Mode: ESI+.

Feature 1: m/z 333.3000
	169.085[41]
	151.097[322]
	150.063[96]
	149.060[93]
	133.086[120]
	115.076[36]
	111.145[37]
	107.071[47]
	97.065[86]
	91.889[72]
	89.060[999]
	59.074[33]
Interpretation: [M+H]+ of C19H40O4; a weak lead is 2-[2-(2-tridecoxyethoxy)ethoxy]ethanol, CCCCCCCCCCCCCOCCOCCOCCO or something close to it. Likely class: Organooxygen compounds. Estimated probability 0.66. RT 407 s.
Possible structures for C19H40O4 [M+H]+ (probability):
- 2-[2-(2-tridecoxyethoxy)ethoxy]ethanol, CCCCCCCCCCCCCOCCOCCOCCO, p=0.66
- 2-[2-[2-(11-methyldodecoxy)ethoxy]ethoxy]ethanol, CC(C)CCCCCCCCCCOCCOCCOCCO, p=0.03
- something else, p=0.31
Assigned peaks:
- m/z 97.065 C6H9O+
- m/z 107.071 C4H11O3+
- m/z 151.097 C6H15O4+

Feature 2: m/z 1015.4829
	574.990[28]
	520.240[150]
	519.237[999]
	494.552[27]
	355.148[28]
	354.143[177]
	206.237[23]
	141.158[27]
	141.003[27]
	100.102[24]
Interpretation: Ion formula probably C58H72NaO14+. Estimated probability 0.79. RT 407 s.
Assigned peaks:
- m/z 354.143 C19H23NaO5+•

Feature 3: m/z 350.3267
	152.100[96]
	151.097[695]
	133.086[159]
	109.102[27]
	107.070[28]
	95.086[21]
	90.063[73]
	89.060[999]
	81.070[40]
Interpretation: [M+NH4]+ of C19H40O4; a weak lead is 2-[2-(2-tridecoxyethoxy)ethoxy]ethanol, CCCCCCCCCCCCCOCCOCCOCCO or something close to it. Estimated probability 0.51. RT 407 s.
Possible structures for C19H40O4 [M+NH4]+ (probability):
- 2-[2-(2-tridecoxyethoxy)ethoxy]ethanol, CCCCCCCCCCCCCOCCOCCOCCO, p=0.38
- 2-[2-(2-tridecan-2-yloxyethoxy)ethoxy]ethanol, CCCCCCCCCCCC(C)OCCOCCOCCO, p=0.05
- 2-[2-[2-(11-methyldodecoxy)ethoxy]ethoxy]ethanol, CC(C)CCCCCCCCCCOCCOCCOCCO, p=0.04
- something else, p=0.53
Assigned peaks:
- m/z 151.097 C6H15O4+

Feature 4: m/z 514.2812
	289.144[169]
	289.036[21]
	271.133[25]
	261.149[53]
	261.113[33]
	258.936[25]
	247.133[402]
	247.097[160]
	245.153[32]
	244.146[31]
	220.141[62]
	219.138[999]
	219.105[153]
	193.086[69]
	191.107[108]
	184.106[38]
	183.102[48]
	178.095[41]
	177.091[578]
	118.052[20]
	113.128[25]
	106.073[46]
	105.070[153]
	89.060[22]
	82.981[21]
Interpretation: Ion formula probably C29H40NO7+. Estimated probability 0.60. RT 411 s.
Possible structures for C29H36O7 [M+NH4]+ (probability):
- CCCc1c(OCCCOc2ccc(C(C)=O)c(O)c2CC2CC2)ccc2c1OC(C(=O)OC)CC2, p=0.04
- C=CCc1c(OCCCOc2ccc3c(c2CCC)OC(C(=O)OC)CC3)ccc(C(C)=O)c1OC, p=0.04
- CCCc1c(OCCCOc2ccc(C(C)=O)c(OC)c2CC2CC2)ccc2c1OC(C(=O)O)CC2, p=0.03
- something else, p=0.89
Assigned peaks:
- m/z 105.070 C8H9+
- m/z 177.091 C11H13O2+
- m/z 183.102 C10H15O3+
- m/z 191.107 C12H15O2+
- m/z 193.086 C11H13O3+
- m/z 219.105 C16H13N+•
- m/z 219.138 C14H19O2+
- m/z 247.097 C14H15O4+
- m/z 247.133 C15H19O3+
- m/z 261.149 C16H21O3+
- m/z 289.144 C17H21O4+

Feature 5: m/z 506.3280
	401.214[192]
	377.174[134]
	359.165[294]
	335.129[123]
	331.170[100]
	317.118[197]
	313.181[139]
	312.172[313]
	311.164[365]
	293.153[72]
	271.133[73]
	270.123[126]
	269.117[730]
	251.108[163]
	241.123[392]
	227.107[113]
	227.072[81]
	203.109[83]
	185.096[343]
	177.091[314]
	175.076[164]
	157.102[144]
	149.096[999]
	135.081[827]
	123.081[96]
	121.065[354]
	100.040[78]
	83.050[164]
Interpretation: Fragments with one fitting formula: 157.102 C12H13+, 149.096 C10H13O+, 135.081 C9H11O+, 121.065 C8H9O+, 100.040 C4H6NO2+, 83.050 C5H7O+. RT 414 s.

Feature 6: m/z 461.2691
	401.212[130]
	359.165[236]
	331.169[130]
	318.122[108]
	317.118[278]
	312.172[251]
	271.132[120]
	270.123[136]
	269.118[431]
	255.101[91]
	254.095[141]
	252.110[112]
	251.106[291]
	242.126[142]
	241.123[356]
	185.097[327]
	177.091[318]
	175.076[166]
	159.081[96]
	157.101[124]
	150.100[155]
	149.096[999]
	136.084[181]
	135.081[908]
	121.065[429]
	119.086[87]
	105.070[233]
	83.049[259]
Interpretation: Ion formula probably C30H37O4+. Estimated probability 0.67. RT 414 s.
Assigned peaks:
- m/z 83.049 C5H7O+
- m/z 105.070 C8H9+
- m/z 119.086 C9H11+
- m/z 121.065 C8H9O+
- m/z 135.081 C9H11O+
- m/z 149.096 C10H13O+
- m/z 157.101 C12H13+
- m/z 159.081 C11H11O+
- m/z 175.076 C11H11O2+
- m/z 177.091 C11H13O2+
- m/z 185.097 C13H13O+
- m/z 241.123 C16H17O2+
- m/z 251.106 C17H15O2+
- m/z 254.095 C16H14O3+•
- m/z 255.101 C16H15O3+
- m/z 269.118 C17H17O3+
- m/z 271.132 C17H19O3+
- m/z 312.172 C20H24O3+•
- m/z 317.118 C21H17O3+
- m/z 359.165 C24H23O3+
- m/z 401.212 C27H29O3+

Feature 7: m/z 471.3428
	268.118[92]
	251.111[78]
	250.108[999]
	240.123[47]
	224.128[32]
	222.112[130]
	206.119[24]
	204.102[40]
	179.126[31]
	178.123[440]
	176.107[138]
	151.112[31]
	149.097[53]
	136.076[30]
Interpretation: Ion formula probably C25H47N2O6+. Another ion of the same compound would help confirm this. Estimated probability 0.72. RT 416 s.
Assigned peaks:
- m/z 149.097 C10H13O+
- m/z 176.107 C11H14NO+
- m/z 178.123 C11H16NO+
- m/z 204.102 C12H14NO2+
- m/z 222.112 C12H16NO3+
- m/z 240.123 C12H18NO4+
- m/z 250.108 C13H16NO4+

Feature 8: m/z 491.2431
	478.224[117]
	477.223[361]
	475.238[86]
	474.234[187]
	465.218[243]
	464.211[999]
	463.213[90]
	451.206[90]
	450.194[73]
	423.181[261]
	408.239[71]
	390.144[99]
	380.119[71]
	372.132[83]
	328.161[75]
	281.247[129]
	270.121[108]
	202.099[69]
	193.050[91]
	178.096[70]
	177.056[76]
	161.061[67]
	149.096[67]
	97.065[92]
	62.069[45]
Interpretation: Neutral losses: C5H8 to 423.181. Fragments with one fitting formula: 149.096 C10H13O+, 97.065 C6H9O+. RT 421 s.

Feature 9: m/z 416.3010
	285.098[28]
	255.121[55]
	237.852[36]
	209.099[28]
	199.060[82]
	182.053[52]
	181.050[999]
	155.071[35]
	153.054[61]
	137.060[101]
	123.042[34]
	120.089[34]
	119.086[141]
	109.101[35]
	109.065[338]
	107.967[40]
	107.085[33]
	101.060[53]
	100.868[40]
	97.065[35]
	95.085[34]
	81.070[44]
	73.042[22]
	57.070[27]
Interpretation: Ion formula probably C22H42NO6+. The call may need more than this one scan. Estimated probability 0.54. RT 422 s.
Assigned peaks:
- m/z 81.070 C6H9+
- m/z 101.060 C5H9O2+
- m/z 109.065 C7H9O+
- m/z 119.086 C9H11+
- m/z 137.060 C8H9O2+
- m/z 153.054 C8H9O3+
- m/z 181.050 C9H9O4+
- m/z 199.060 C9H11O5+

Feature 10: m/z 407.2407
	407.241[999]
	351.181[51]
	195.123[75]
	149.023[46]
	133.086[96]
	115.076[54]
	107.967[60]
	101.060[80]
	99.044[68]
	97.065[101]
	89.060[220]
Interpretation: Ion formula probably C21H36NaO6+. A better scan would help confirm this. Estimated probability 0.71. RT 422 s.
Possible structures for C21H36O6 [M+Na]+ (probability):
- trimethyl 1,3,5-tripropylcyclohexane-1,3,5-tricarboxylate, CCCC1(C(=O)OC)CC(CCC)(C(=O)OC)CC(CCC)(C(=O)OC)C1, p=0.17
- tributyl cyclohexane-1,2,4-tricarboxylate, CCCCOC(=O)C1CCC(C(=O)OCCCC)C(C(=O)OCCCC)C1, p=0.03
- something else, p=0.80
Assigned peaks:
- m/z 97.065 C6H9O+
- m/z 99.044 C5H7O2+
- m/z 101.060 C5H9O2+
- m/z 115.076 C6H11O2+
- m/z 149.023 C8H5O3+
- m/z 195.123 C8H19O5+
- m/z 407.241 C21H36NaO6+ (precursor)

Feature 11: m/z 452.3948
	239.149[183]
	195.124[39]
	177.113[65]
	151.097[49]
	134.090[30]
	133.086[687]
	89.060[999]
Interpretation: Likely CCCCCCCCCCCCCCOCCOCCOCCOCCOCCO or a close isomer (C24H50O6, [M+NH4]+). Likely class: Organooxygen compounds. Estimated probability 0.74. RT 425 s.
Possible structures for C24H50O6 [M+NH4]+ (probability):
- CCCCCCCCCCCCCCOCCOCCOCCOCCOCCO, p=0.74
- something else, p=0.26
Assigned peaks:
- m/z 151.097 C6H15O4+
- m/z 239.149 C10H23O6+

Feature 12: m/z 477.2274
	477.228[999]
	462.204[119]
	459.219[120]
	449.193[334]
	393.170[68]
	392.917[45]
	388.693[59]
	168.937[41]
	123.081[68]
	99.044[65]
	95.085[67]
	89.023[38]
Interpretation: Fragments with one fitting formula: 99.044 C5H7O2+, 95.085 C7H11+, 89.023 C3H5O3+. RT 425 s.

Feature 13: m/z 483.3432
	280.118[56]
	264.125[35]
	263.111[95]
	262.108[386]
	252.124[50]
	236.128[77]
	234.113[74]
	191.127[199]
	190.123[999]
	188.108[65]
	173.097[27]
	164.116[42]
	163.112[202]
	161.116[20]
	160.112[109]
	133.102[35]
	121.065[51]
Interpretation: Ion formula probably C26H47N2O6+. Another ion of the same compound would help confirm this. Estimated probability 0.74. RT 426 s.
Assigned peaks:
- m/z 121.065 C8H9O+
- m/z 160.112 C11H14N+
- m/z 163.112 C11H15O+
- m/z 188.108 C12H14NO+
- m/z 190.123 C12H16NO+
- m/z 234.113 C13H16NO3+
- m/z 236.128 C13H18NO3+
- m/z 252.124 C13H18NO4+
- m/z 262.108 C14H16NO4+

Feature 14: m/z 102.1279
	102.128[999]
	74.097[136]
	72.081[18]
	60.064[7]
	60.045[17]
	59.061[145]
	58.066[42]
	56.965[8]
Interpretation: Composition C6H16N+; not identified further. Likely class: Organonitrogen compounds. Estimated probability 0.97. RT 426 s.
Assigned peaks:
- m/z 58.066 C3H8N+
- m/z 72.081 C4H10N+
- m/z 74.097 C4H12N+
- m/z 102.128 C6H16N+ (precursor)

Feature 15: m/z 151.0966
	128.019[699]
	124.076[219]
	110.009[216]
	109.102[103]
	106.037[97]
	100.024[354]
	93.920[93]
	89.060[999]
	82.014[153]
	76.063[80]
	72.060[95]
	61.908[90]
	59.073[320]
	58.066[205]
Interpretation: [M+H]+ of C6H14O4, probably Triethylene glycol, OCCOCCOCCO. Much of the strong signal is not assigned to this ion. RT 427 s.

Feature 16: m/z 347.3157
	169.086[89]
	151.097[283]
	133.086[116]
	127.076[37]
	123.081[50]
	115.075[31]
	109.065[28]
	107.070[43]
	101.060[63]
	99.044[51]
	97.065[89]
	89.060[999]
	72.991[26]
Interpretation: [M+H]+ of C20H42O4; a weak lead is 2-[2-(2-tetradecoxyethoxy)ethoxy]ethanol, CCCCCCCCCCCCCCOCCOCCOCCO or something close to it. Likely class: Organooxygen compounds. Estimated probability 0.56. RT 428 s.
Possible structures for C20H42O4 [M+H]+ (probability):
- 2-[2-(2-tetradecoxyethoxy)ethoxy]ethanol, CCCCCCCCCCCCCCOCCOCCOCCO, p=0.56
- something else, p=0.44
Assigned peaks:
- m/z 97.065 C6H9O+
- m/z 99.044 C5H7O2+
- m/z 101.060 C5H9O2+
- m/z 107.070 C4H11O3+
- m/z 151.097 C6H15O4+

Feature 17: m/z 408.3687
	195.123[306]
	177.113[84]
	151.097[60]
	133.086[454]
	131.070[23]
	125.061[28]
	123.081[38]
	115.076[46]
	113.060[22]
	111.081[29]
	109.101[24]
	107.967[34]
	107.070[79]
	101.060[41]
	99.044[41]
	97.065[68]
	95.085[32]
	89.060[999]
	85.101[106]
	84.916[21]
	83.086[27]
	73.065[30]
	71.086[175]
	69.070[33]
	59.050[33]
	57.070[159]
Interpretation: [M+NH4]+ of C22H46O5; a weak lead is 2-[2-[2-(2-tetradecoxyethoxy)ethoxy]ethoxy]ethanol, CCCCCCCCCCCCCCOCCOCCOCCOCCO or something close to it. Likely class: Organooxygen compounds. Estimated probability 0.62. RT 433 s.
Possible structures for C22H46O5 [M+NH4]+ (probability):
- 2-[2-[2-(2-tetradecoxyethoxy)ethoxy]ethoxy]ethanol, CCCCCCCCCCCCCCOCCOCCOCCOCCO, p=0.62
- something else, p=0.38
Assigned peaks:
- m/z 57.070 C4H9+
- m/z 71.086 C5H11+
- m/z 85.101 C6H13+
- m/z 97.065 C6H9O+
- m/z 99.044 C5H7O2+
- m/z 101.060 C5H9O2+
- m/z 107.070 C4H11O3+
- m/z 115.076 C6H11O2+
- m/z 151.097 C6H15O4+
- m/z 195.123 C8H19O5+

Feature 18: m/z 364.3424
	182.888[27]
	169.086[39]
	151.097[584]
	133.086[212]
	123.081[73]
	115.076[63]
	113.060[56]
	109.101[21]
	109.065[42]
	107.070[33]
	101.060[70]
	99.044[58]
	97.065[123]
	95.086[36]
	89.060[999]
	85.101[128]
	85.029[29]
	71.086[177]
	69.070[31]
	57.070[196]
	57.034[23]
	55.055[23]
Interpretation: Likely formula C20H42O4 ([M+NH4]+, ion C20H46NO4+). Estimated probability 0.75. RT 434 s.
Possible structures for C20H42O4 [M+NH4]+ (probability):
- 2-[2-(2-tetradecoxyethoxy)ethoxy]ethanol, CCCCCCCCCCCCCCOCCOCCOCCO, p=0.51
- 2-[2-(2-tetradecan-2-yloxyethoxy)ethoxy]ethanol, CCCCCCCCCCCCC(C)OCCOCCOCCO, p=0.05
- something else, p=0.44
Assigned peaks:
- m/z 57.070 C4H9+
- m/z 71.086 C5H11+
- m/z 85.101 C6H13+
- m/z 97.065 C6H9O+
- m/z 99.044 C5H7O2+
- m/z 101.060 C5H9O2+
- m/z 109.065 C7H9O+
- m/z 113.060 C6H9O2+
- m/z 115.076 C6H11O2+
- m/z 151.097 C6H15O4+

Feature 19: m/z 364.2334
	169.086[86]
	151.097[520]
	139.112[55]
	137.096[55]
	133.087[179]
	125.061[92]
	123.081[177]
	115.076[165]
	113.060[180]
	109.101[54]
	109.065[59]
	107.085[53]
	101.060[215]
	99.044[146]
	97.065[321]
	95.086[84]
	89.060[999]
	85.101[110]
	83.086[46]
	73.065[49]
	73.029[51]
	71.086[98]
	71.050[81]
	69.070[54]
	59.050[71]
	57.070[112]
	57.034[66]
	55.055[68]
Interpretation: Ion formula probably C17H34NO7+. Estimated probability 0.90. RT 435 s.
Assigned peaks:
- m/z 55.055 C4H7+
- m/z 57.034 C3H5O+
- m/z 57.070 C4H9+
- m/z 59.050 C3H7O+
- m/z 69.070 C5H9+
- m/z 71.050 C4H7O+
- m/z 71.086 C5H11+
- m/z 73.029 C3H5O2+
- m/z 73.065 C4H9O+
- m/z 83.086 C6H11+
- m/z 85.101 C6H13+
- m/z 89.060 C4H9O2+
- m/z 95.086 C7H11+
- m/z 97.065 C6H9O+
- m/z 99.044 C5H7O2+
- m/z 101.060 C5H9O2+
- m/z 107.085 C8H11+
- m/z 109.065 C7H9O+
- m/z 109.101 C8H13+
- m/z 113.060 C6H9O2+
- m/z 115.076 C6H11O2+
- m/z 125.061 C7H9O2+
- m/z 133.087 C6H13O3+
- m/z 137.096 C9H13O+
- m/z 139.112 C9H15O+
- m/z 151.097 C6H15O4+
- m/z 169.086 C9H13O3+

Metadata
Source: Homo sapiens
Acquired on: Q Exactive
Run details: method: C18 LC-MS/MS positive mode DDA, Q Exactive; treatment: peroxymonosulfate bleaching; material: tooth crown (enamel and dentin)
Project: phase 3 300 human teeth samples
